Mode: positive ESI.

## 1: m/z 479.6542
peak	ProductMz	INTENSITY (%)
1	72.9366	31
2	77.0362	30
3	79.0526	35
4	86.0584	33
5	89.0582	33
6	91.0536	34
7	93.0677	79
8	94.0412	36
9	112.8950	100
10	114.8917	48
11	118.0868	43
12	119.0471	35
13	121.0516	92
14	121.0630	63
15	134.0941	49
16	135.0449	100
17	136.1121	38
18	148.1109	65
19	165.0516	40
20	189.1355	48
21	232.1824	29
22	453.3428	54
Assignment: Small ions: 136.1121 C9H14N+, 118.0868 C5H12NO2+. No formula scored well. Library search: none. RT = 5.0 min

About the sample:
Method: in-house method, reversed-phase LC-HRMS
Run type: blank
Repository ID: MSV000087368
